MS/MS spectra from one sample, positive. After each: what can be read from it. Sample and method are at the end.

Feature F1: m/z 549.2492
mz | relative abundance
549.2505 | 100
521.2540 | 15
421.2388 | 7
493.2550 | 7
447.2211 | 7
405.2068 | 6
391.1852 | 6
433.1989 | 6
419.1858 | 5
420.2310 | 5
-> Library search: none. No confident formula. Precursor loses CO to 521.2540. Retention time: 416 s.

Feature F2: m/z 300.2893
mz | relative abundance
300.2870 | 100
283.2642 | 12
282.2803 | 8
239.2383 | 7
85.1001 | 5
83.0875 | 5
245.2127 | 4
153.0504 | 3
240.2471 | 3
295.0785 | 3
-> Fragment formulas: 283.2642 C18H35O2+, 282.2803 C18H36NO+. Ion formula C18H38NO2+; adduct and structure open. Retention time: 396 s.

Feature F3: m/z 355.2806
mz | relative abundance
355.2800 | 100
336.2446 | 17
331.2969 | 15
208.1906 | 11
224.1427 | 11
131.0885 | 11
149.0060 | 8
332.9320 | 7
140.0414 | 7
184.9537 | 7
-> Tentative composition C21H39O4+. This scan alone may not settle the call. Retention time: 395 s.

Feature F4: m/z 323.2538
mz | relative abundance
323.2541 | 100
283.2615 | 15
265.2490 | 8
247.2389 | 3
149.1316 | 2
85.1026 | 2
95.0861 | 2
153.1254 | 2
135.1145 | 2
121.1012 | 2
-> Tentative composition C18H36NaO3+. Estimated probability 0.85. Retention time: 378 s.

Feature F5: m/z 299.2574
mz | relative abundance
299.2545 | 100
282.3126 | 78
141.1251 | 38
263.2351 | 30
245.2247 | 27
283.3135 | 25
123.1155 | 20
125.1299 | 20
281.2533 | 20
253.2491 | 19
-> Ion formula C18H35O3+; adduct and structure open. This scan alone may not settle the call. Retention time: 387 s.

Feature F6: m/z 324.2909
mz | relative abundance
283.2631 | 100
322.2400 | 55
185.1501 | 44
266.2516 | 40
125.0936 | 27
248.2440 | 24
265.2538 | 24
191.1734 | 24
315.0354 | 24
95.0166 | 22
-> Ion formula C20H38NO2+; adduct and structure open. This scan alone may not settle the call. Retention time: 383 s.

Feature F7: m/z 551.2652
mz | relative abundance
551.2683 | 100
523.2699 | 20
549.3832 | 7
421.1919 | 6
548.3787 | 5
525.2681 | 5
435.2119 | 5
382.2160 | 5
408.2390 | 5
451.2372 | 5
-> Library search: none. No confident formula. Precursor loses CO to 523.2699. Retention time: 395 s.

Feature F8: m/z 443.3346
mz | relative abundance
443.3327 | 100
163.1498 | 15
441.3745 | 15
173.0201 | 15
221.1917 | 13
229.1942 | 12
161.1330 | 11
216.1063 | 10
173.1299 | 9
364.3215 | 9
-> Tentative composition C23H48NaO6+. Another ion of the same compound would help confirm this. Retention time: 392 s.

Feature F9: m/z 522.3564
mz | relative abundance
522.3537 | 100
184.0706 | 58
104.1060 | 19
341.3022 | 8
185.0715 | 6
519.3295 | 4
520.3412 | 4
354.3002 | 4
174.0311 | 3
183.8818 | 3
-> Tentative composition C26H53NO7P+. Likely class: Glycerophospholipids. Estimated probability 0.90. Retention time: 377 s.

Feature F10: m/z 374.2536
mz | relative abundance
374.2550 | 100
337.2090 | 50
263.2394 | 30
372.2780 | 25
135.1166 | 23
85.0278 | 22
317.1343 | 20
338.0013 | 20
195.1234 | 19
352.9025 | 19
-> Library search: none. No confident formula. Retention time: 400 s.

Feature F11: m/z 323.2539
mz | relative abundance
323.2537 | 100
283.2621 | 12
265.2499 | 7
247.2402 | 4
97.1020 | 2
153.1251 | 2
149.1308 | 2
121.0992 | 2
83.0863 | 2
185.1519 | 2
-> Main product ions: 283.2621 C18H35O2+, 97.1020 C7H13+, 83.0863 C6H11+. Tentative composition C18H36NaO3+. Estimated probability 0.85. Retention time: 380 s.

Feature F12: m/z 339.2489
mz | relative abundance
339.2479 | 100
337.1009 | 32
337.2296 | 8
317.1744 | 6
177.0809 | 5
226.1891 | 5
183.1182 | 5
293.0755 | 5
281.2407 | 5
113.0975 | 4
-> Tentative composition C18H36NaO4+. This scan alone may not settle the call. Retention time: 396 s.

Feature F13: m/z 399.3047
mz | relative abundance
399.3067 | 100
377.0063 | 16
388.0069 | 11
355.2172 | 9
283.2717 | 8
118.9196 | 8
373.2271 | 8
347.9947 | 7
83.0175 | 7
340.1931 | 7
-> Tentative composition C21H44NaO5+. Another ion of the same compound would help confirm this. Retention time: 391 s.

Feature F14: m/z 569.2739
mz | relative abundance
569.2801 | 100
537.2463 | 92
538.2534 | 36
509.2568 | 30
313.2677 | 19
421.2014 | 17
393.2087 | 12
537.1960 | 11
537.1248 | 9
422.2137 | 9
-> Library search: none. No confident formula. Precursor loses CH4O to 537.2463, C2H4O2 to 509.2568. Retention time: 383 s.

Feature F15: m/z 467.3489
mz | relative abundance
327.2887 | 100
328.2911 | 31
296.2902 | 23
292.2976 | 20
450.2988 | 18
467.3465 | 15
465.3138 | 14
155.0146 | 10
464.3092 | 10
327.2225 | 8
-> Tentative composition C29H48NaO3+. Another ion of the same compound would help confirm this. Retention time: 385 s.

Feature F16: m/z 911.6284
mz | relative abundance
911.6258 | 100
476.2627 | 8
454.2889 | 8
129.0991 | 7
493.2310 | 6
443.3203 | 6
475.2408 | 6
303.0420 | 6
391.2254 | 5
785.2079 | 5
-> Tentative composition C45H92NaO16+. Another ion of the same compound would help confirm this. Retention time: 370 s.

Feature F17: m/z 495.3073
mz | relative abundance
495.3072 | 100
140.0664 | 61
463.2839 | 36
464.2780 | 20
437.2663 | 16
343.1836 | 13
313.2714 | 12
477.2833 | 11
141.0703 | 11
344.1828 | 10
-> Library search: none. No confident formula. Precursor loses CH4O to 463.2839. Retention time: 406 s.

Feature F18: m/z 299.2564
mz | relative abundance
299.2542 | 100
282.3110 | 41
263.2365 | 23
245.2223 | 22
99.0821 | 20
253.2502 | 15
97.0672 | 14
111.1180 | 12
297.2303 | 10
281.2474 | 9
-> Tentative composition C18H35O3+. Retention time: 383 s.

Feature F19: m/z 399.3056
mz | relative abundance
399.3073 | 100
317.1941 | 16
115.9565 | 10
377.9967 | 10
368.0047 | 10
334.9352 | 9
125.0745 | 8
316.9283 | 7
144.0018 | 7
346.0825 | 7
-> Ion formula C21H44NaO5+; adduct and structure open. Another ion of the same compound would help confirm this. Retention time: 394 s.

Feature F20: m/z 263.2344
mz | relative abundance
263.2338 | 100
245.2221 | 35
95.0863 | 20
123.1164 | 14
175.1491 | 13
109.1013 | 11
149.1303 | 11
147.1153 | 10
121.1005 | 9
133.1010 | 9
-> Assigned ions: 123.1164 C9H15+, 95.0863 C7H11+. Ion formula C18H31O+; adduct and structure open. Likely class: Fatty Acyls. Possibly formed in the source. Estimated probability 1.00. Retention time: 403 s.

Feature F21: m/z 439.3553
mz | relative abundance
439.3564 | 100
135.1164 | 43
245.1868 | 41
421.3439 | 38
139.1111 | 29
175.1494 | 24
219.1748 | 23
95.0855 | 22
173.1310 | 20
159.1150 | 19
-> Fragment formulas: 245.1868 C17H25O+, 135.1164 C10H15+. Tentative composition C30H47O2+. Estimated probability 0.90. Retention time: 397 s.

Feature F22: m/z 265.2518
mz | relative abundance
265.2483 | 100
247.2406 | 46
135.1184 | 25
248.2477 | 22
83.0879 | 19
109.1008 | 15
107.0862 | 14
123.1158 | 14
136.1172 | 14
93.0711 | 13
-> Main product ions: 247.2406 C18H31+, 109.1008 C8H13+, 107.0862 C8H11+. Ion formula C18H33O+; adduct and structure open. Retention time: 377 s.

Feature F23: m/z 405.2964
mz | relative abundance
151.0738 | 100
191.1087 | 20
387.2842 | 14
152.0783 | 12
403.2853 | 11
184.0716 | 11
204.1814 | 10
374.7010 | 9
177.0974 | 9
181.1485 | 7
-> Fragments: 387.2842 C25H39O3+, 151.0738 C9H11O2+. Tentative composition C25H41O4+. Estimated probability 0.72. Retention time: 401 s.

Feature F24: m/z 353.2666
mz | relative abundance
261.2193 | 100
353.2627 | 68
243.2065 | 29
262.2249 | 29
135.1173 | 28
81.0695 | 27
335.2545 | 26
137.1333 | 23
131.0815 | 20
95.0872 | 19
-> Tentatively the lipid MG 18:3 (C21H36O4, [M+H]+). Estimated probability 0.57. Retention time: 382 s.

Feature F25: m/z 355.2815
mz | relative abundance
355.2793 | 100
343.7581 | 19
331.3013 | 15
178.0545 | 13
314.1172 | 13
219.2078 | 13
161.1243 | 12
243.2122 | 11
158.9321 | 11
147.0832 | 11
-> Ion formula C21H39O4+; adduct and structure open. This scan alone may not settle the call. Retention time: 394 s.

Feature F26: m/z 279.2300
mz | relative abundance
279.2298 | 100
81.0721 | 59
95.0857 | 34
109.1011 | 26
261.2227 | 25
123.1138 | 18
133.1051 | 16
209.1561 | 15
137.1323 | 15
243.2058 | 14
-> Ion formula C18H31O2+; adduct and structure open. Retention time: 407 s.

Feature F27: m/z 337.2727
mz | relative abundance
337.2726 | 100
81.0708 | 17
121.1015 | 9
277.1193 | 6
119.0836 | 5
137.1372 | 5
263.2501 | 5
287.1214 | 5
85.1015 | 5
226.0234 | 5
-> Tentative composition C21H37O3+. Retention time: 399 s.

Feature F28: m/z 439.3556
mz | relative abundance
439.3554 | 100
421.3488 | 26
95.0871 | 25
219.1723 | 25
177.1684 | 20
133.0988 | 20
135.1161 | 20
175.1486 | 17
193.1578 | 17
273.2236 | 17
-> Tentative composition C30H47O2+. Retention time: 396 s.

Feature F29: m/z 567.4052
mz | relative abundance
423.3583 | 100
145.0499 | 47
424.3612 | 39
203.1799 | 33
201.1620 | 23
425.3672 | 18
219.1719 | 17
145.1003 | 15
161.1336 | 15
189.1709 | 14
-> Tentative composition C36H55O5+. This scan alone may not settle the call. Estimated probability 0.87. Retention time: 415 s.

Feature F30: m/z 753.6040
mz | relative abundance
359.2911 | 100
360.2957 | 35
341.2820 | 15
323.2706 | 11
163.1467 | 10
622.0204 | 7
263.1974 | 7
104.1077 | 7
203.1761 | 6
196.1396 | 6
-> Fragments: 359.2911 C24H39O2+, 341.2820 C24H37O+, 323.2706 C24H35+, 163.1467 C12H19+. Tentative composition C48H81O6+. Estimated probability 0.56. Retention time: 369 s.

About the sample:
Organism or sample type: Homo sapiens
MS platform: impact
Time: day 24
Extract: ethanol-water (9:1)
Clinical group: healthy
Method: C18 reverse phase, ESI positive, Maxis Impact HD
Material: feces
Project: Malawi Legume Study
MassIVE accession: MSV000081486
